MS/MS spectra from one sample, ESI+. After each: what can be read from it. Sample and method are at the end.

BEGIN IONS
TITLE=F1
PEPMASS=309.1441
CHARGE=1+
309.144 100 C15H21N2O5+ precursor
291.133 38
292.115 16
263.139 9
190.086 9 C11H12NO2+
273.124 8 C15H17N2O3+ (loss of 2 H2O)
86.097 8 C5H12N+
246.111 7
133.101 7 C10H13+
274.105 7
204.101 6
245.132 6
148.076 6 C9H10NO+
124.076 6 C7H10NO+
84.081 6 C5H10N+
264.124 5 C14H18NO4+ (loss of CH3NO)
231.103 5 C14H15O3+ (loss of CH6N2O2)
291.168 5
203.107 5 C13H15O2+
161.096 4 C11H13O+
202.122 4 C13H16NO+
218.118 4 C13H16NO2+ (loss of C2H5NO3)
152.071 4 C8H10NO2+
175.112 4 C12H15O+
247.146 4 C14H19N2O2+ (loss of CH2O3)
249.124 4 C13H17N2O3+ (loss of C2H4O2)
265.155 4 C14H21N2O3+ (loss of CO2)
120.081 4 C8H10N+
END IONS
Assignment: Composition C15H21N2O5+; not identified further. Estimated probability 0.99. RT 2.8 min.

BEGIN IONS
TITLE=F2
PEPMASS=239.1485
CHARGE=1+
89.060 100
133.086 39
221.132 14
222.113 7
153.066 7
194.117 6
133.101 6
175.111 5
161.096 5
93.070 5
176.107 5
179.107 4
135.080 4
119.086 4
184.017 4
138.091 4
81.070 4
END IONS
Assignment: Ranked ion formulas (unconfirmed): C10H23O6+, score 0.67. Top candidate: [M+H]+ of C10H22O6. If C10H23O6+: fragment formulas: 135.080 C9H11O+, 133.086 C6H13O3+, 119.086 C9H11+, 93.070 C7H9+, 89.060 C4H9O2+, 81.070 C6H9+. RT 2.8 min.

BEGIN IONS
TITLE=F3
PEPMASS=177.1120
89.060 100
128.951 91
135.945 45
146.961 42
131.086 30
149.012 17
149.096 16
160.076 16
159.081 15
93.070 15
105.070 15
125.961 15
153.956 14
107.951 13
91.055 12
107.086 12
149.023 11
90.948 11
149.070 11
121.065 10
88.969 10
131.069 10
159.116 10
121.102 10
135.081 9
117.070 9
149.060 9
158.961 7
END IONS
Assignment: Possibly a dimer of the ion at 89.060. Low-mass fragments fit 89.060 C4H9O2+. Often a marker: 89.060 (polyethylene glycol unit); isomers are possible. RT 2.8 min.

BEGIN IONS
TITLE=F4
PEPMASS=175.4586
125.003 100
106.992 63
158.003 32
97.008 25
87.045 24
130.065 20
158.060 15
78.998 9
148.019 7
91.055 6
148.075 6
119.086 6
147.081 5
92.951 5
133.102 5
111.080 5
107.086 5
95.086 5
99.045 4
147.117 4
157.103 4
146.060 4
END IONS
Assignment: No annotation. RT 2.9 min.

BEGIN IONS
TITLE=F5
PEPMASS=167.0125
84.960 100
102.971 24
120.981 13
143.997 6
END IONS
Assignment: Likely inorganic or metal-containing ion. Estimated probability 0.80. RT 2.9 min.

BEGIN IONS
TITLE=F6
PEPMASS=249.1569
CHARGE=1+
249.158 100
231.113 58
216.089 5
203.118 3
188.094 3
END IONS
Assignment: Tentative composition C12H22N2NaO2+. Another ion of the same compound would help confirm this. RT 2.9 min.

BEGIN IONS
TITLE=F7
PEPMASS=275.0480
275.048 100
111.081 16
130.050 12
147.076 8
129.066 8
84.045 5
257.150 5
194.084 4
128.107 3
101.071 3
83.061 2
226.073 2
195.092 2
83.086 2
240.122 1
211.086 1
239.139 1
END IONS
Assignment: Composition C13H11N2O3S+; not identified further. RT 2.9 min.

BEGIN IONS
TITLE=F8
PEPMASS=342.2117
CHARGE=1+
103.039 100 C4H7O3+
297.154 81 C12H25O8+ (loss of C2H7N)
89.060 60 C4H9O2+
133.086 36 C6H13O3+
87.045 30 C4H7O2+
131.070 24 C6H11O3+
251.149 18 C11H23O6+ (loss of C3H9NO2)
177.112 18 C8H17O4+
175.096 16 C8H15O4+
269.159 13 C11H25O7+ (loss of C3H7NO)
279.144 13 C12H23O7+ (loss of C2H9NO)
342.209 12 C14H32NO8+ precursor
147.065 12 C6H11O4+
163.096 11 C7H15O4+
191.091 10
103.076 6 C5H11O2+
165.112 5 C7H17O4+
200.139 4
END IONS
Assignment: Tentatively CCOC(=O)COCCOCCOCCOCCOCCO or a related isomer (C14H28O8, [M+NH4]+). Estimated probability 0.51. RT 2.9 min.
Ranked candidates for C14H28O8 [M+NH4]+: CCOC(=O)COCCOCCOCCOCCOCCO (42%); other (58%)

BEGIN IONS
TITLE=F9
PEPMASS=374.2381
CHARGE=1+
89.060 100 C4H9O2+
133.086 55 C6H13O3+
357.212 44 C15H33O9+ (loss of NH3)
101.060 39 C5H9O2+
145.086 37 C7H13O3+
151.096 10 C6H15O4+
207.123 9
195.123 9 C8H19O5+
163.096 8 C7H15O4+
87.045 7 C4H7O2+
177.112 6 C8H17O4+
251.149 5
269.159 4 C11H25O7+
107.071 4 C4H11O3+
END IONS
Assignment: Tentatively 1,3-bis[2-[2-(2-hydroxyethoxy)ethoxy]ethoxy]propan-2-ol, OCCOCCOCCOCC(O)COCCOCCOCCO or a related isomer (C15H32O9, [M+NH4]+). Class: Glycerolipids. Estimated probability 0.50. RT 2.9 min.
Ranked candidates for C15H32O9 [M+NH4]+: 1,3-bis[2-[2-(2-hydroxyethoxy)ethoxy]ethoxy]propan-2-ol, OCCOCCOCCOCC(O)COCCOCCOCCO (32%); OCCOCCOCC(COCCOCCO)OCCOCCO (7%); OCCOCCOCCOCCOCCOCCOCC(O)CO (4%); other (57%)

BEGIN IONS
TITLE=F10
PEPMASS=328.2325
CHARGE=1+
283.175 100 C12H27O7+ (loss of C2H7N)
89.060 88 C4H9O2+
133.086 70 C6H13O3+
103.039 31 C4H7O3+
177.112 23 C8H17O4+
265.128 6
103.076 6 C5H11O2+
87.045 5 C4H7O2+
195.123 5 C8H19O5+
239.149 5 C10H23O6+ (loss of C4H11NO)
328.233 4 C14H34NO7+ precursor
END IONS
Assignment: Ion C14H34NO7+, likely [M+NH4]+ of C14H30O7; structure open. Class: Organooxygen compounds. Estimated probability 0.89. RT 3.0 min.
Ranked candidates for C14H30O7 [M+NH4]+: CCOCCOCCOCCOCCOCCOCCO (38%); CCC(O)COCCOCCOCCOCCOCCO (4%); other (58%)

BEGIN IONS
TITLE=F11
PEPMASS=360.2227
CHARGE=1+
87.045 100 C4H7O2+
131.070 26 C6H11O3+
219.123 10
89.060 10 C4H9O2+
360.218 8
113.060 6 C6H9O2+
175.096 5 C8H15O4+
86.097 5 C5H12N+
307.176 4 C14H27O7+ (loss of 2 H2O + NH3)
END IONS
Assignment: Tentative composition C14H34NO9+. Another ion of the same compound would help confirm this. Estimated probability 0.82. RT 3.0 min.

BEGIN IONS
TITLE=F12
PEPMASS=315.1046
315.104 100 C12H20NaO8+ precursor
103.039 47 C4H7O3+
89.060 32 C4H9O2+
104.043 22
298.158 21
90.063 15
87.045 14 C4H7O2+
133.086 12 C6H13O3+
134.089 11
131.070 8 C6H11O3+
132.074 7
178.115 6
88.048 6
252.152 6
176.100 5
270.163 5
148.068 4
164.100 4
227.052 4 C8H12NaO6+ (loss of C4H8O2)
280.147 3
177.112 3 C8H17O4+
147.065 3 C6H11O4+
103.076 3 C5H11O2+
192.094 3
163.096 2
175.097 2 C8H15O4+
END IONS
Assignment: Ion C12H20NaO8+, likely [M+Na]+ of C12H20O8; structure open. Estimated probability 0.79. RT 3.0 min.

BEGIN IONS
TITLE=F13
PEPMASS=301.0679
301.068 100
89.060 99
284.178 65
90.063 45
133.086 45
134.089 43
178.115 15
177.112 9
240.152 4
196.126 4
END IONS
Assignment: Composition C14H14NaO6+; not identified further. Another ion of the same compound would help confirm this. RT 3.0 min.

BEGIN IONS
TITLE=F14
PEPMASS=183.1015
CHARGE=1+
99.044 100 C5H7O2+ (loss of C5H8O)
113.964 86
125.060 80 C7H9O2+ (loss of C3H6O)
165.091 71 C10H13O2+ (loss of H2O)
123.081 63 C8H11O+ (loss of C2H4O2)
137.096 58 C9H13O+ (loss of CH2O2)
183.101 56 C10H15O3+ precursor
97.065 44 C6H9O+ (loss of C4H6O2)
95.086 38 C7H11+ (loss of C3H4O3)
93.070 36 C7H9+ (loss of C3H6O3)
155.107 26 C9H15O2+ (loss of CO)
131.974 25
147.080 22 C10H11O+ (loss of 2 H2O)
119.086 21 C9H11+ (loss of CH2O2 + H2O)
127.075 18 C7H11O2+ (loss of C3H4O)
109.102 18 C8H13+ (loss of C2H2O3)
81.070 17 C6H9+
141.958 16
141.091 13 C8H13O2+ (loss of C2H2O)
159.969 13
124.076 12
109.065 10 C7H9O+ (loss of C3H6O2)
95.049 8 C6H7O+ (loss of C4H8O2)
138.092 6
90.948 6
105.070 6 C8H9+ (loss of C2H6O3)
79.055 5 C6H7+
83.050 5 C5H7O+
END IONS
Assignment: Ion C10H15O3+, likely [M+H]+ of C10H14O3; structure open. Estimated probability 0.84. RT 3.1 min.

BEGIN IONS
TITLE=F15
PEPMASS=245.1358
245.135 100 C8H17N6O3+ precursor
86.097 26 C5H12N+
227.081 2
END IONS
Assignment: Tentative composition C8H17N6O3+. A better scan would help confirm this. Estimated probability 0.67. RT 3.1 min.
Ranked candidates for C8H16N6O3 [M+H]+: COCNc1nc(NCO)nc(NCOC)n1 (25%); COCN(COC)c1nc(N)nc(NCO)n1 (11%); other (64%)

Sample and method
Source given for the study: environmental samples
MS platform: Q Exactive
Preparation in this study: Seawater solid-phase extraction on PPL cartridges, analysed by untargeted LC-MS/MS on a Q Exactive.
Extract: PPL solid-phase extraction
Material: coastal sea water DOM
Study: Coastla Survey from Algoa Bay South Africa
